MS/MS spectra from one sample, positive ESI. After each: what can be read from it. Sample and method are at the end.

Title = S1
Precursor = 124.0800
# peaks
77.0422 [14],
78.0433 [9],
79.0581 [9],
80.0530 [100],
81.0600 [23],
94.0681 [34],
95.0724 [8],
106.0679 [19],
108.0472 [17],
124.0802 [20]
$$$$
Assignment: Mass differences fit CH2O to 94.0681. Retention time: 39 s.

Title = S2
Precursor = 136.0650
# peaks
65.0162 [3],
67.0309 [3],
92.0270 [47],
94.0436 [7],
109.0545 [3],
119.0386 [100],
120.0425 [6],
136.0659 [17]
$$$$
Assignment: Mass differences fit NH3 to 119.0386. Tentative formulas, best first: C4H11ClN3+, score 0.29. Retention time: 44 s.

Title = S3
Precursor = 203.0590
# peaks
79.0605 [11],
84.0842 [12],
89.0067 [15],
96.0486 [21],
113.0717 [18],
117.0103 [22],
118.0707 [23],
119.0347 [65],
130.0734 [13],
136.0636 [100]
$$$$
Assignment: By mass alone: 113.0717 C5H9N2O+. Retention time: 51 s.

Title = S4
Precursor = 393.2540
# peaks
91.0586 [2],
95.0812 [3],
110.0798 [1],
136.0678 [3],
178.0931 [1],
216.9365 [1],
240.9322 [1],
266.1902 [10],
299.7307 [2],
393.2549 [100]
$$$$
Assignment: Unassigned. Retention time: 52 s.

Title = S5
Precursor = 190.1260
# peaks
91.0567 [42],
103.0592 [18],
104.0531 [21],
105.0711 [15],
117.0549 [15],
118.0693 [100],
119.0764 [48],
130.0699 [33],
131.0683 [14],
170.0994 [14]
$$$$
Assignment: No confident match or formula. Retention time: 55 s.

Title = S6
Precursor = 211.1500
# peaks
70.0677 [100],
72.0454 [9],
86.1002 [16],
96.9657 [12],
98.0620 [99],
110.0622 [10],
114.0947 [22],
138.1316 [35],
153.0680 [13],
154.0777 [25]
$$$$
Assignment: Unknown. Retention time: 68 s.

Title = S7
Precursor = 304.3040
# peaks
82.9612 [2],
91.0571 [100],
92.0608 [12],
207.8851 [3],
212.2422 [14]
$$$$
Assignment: Best ion formula, uncertain: C21H38N+. A better scan would help confirm this. Much of the strong signal is not assigned to this ion. Retention time: 76 s.

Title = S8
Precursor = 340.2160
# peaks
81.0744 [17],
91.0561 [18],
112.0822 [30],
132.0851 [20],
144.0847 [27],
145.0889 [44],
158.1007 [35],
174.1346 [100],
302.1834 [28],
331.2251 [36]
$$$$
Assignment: No confident match or formula. Retention time: 79 s.

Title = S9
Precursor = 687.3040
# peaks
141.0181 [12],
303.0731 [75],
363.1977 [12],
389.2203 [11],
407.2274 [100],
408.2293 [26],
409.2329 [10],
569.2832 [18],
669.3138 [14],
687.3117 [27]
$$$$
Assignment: [M+Na]+ of C34H48O13; a weak lead is CC1CCCC=CC=CC(O)CC(O)CC=CC=CC(OC2OC(COC(=O)CCC(=O)O)C(O)C(O)C2O)CC=CC=CC(=O)O1 or something close to it. Confidence 0.52. Retention time: 82 s.
Peak assignments: 687.3117 precursor | 407.2274 C17H36NaO9+ | 389.2203 C19H33O8+ | 363.1977 C24H27O3+ | 303.0731 C12H15O9+
Chance of each structure for C34H48O13 [M+Na]+: CC1CCCC=CC=CC(O)CC(O)CC=CC=CC(OC2OC(COC(=O)CCC(=O)O)C(O)C(O)C2O)CC=CC=CC(=O)O1, p=0.25 | Macrolactin W, CC1CCCC=CC=CC(O)CC(O)CC=CC=CC(OC(=O)CCC(=O)OC2OC(CO)C(O)C(O)C2O)CC=CC=CC(=O)O1, p=0.04 | none of these, p=0.71

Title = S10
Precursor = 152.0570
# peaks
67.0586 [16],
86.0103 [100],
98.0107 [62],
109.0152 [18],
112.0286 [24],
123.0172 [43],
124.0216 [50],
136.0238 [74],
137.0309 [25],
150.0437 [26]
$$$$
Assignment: No annotation. Retention time: 83 s.

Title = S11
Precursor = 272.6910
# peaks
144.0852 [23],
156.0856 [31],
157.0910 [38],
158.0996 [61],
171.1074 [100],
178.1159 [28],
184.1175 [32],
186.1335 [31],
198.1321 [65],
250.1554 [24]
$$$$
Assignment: Unknown. Retention time: 86 s.

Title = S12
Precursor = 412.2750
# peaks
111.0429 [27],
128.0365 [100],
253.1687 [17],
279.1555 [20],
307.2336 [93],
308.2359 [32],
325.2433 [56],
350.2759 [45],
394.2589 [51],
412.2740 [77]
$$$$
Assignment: Not annotated. Retention time: 89 s.

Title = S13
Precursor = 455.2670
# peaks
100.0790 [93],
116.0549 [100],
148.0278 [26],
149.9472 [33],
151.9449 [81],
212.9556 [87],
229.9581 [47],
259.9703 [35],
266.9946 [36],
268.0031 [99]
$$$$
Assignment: Not annotated. Retention time: 97 s.

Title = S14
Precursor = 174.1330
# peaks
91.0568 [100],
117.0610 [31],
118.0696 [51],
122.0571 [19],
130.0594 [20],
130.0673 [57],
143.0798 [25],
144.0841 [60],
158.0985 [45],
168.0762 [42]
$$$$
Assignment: Mass differences fit C4H8 to 118.0696. Retention time: 98 s.

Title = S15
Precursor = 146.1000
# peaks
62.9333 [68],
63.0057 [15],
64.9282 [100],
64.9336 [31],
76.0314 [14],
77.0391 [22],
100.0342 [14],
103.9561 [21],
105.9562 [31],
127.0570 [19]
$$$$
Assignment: No annotation. Retention time: 102 s.

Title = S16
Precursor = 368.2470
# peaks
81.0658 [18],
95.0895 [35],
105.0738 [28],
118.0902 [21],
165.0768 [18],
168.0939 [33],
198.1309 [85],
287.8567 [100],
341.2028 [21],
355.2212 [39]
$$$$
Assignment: Unassigned. Retention time: 117 s.

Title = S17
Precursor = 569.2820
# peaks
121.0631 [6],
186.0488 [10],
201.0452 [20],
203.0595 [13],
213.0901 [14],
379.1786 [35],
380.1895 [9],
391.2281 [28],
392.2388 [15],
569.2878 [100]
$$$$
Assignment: No confident match or formula. Retention time: 121 s.

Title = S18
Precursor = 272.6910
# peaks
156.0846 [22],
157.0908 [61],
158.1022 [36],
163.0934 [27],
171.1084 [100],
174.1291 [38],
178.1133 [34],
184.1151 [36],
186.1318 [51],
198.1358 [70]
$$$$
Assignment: Not annotated. Retention time: 126 s.

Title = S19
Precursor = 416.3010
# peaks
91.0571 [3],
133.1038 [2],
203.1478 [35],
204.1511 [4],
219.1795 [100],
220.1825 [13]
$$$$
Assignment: Tentative formulas, best first: C26H42NOS+, score 0.18. Retention time: 132 s.

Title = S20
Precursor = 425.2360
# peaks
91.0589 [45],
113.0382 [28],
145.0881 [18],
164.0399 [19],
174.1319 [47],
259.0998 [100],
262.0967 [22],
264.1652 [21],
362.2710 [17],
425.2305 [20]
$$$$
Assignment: Best ion formula, uncertain: C26H33O5+. A better scan would help confirm this. Much of the strong signal is not assigned to this ion. Retention time: 134 s.

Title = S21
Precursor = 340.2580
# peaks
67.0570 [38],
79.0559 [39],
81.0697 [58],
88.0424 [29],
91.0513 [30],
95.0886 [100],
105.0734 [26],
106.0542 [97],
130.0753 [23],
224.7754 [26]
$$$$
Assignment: By mass alone: 81.0697 C6H9+. Retention time: 135 s.

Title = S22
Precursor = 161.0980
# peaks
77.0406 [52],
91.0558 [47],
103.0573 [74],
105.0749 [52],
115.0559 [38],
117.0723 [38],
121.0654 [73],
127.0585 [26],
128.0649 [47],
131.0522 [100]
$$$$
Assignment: Mass differences fit C2H6O to 115.0559. Retention time: 168 s.

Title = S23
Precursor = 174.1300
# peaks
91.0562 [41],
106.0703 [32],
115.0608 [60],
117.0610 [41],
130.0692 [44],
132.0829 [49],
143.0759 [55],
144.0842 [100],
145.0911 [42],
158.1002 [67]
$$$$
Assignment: Best ion formula, uncertain: C12H16N+. A better scan would help confirm this. Much of the strong signal is not assigned to this ion. Retention time: 171 s.

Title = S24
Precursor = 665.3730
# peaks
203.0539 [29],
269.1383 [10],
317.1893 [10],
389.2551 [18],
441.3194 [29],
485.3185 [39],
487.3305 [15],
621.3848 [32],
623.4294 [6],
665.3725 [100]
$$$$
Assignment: No confident match or formula. Retention time: 182 s.

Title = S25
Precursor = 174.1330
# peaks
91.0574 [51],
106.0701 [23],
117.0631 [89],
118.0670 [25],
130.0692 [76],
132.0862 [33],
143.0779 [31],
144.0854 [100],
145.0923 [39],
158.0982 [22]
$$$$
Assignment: Mass differences fit C3H6 to 132.0862, C5H8 to 106.0701. Retention time: 243 s.

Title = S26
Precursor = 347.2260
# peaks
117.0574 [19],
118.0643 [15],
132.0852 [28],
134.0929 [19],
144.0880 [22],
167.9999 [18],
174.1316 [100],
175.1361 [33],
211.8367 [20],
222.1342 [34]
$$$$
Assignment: Best ion formula, uncertain: C22H27N4+. A better scan would help confirm this. Much of the strong signal is not assigned to this ion. Retention time: 282 s.

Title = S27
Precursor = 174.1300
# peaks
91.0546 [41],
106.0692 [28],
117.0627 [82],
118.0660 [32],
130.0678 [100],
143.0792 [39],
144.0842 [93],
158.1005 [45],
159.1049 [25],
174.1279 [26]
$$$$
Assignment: Best ion formula, uncertain: C12H16N+. A better scan would help confirm this. Much of the strong signal is not assigned to this ion. Retention time: 286 s.

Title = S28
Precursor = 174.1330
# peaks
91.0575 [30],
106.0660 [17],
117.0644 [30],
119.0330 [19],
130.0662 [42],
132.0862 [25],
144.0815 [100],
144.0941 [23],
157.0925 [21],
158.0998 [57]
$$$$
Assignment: Mass differences fit C3H6 to 132.0862. Retention time: 288 s.

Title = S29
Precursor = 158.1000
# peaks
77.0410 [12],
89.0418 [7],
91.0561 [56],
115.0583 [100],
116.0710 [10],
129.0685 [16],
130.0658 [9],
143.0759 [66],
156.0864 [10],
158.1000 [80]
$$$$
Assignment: Not annotated. Retention time: 293 s.

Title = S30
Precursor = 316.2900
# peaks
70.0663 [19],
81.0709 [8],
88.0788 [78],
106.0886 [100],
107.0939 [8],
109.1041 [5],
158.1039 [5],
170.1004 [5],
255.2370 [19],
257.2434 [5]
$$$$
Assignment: By mass alone: 81.0709 C6H9+, 70.0663 C4H8N+. Commonly read as 70.0663 (proline immonium), though other structures fit. Retention time: 313 s.

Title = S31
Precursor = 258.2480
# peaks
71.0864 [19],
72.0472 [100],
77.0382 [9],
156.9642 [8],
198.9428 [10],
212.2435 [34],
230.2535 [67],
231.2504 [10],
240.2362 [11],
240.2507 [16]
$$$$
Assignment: Mass differences fit H2O to 240.2362, CO to 230.2535. Retention time: 315 s.

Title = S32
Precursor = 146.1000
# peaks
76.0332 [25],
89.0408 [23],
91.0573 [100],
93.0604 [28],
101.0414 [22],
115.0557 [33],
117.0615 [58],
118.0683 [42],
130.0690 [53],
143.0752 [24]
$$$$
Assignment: Mass differences fit C2H4 to 118.0683, C2H7N to 101.0414. Retention time: 344 s.

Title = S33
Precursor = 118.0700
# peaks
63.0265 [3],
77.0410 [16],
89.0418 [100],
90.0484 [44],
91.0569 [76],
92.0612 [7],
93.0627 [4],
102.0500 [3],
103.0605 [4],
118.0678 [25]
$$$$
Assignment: Best ion formula, uncertain: C5H12NS+. A better scan would help confirm this. Retention time: 344 s.

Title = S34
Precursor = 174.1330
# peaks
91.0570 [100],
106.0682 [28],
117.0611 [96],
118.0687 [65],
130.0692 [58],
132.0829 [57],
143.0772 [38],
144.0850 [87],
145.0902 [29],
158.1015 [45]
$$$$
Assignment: Mass differences fit C4H8 to 118.0687. Retention time: 355 s.

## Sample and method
Species: Bacillus velezensis
Instrument: Xevo G2 Q-Tof
Preparation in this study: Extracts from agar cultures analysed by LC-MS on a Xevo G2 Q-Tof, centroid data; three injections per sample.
Sample metadata: treatment: monoculture (no co-culture partner); medium: PDA
Project: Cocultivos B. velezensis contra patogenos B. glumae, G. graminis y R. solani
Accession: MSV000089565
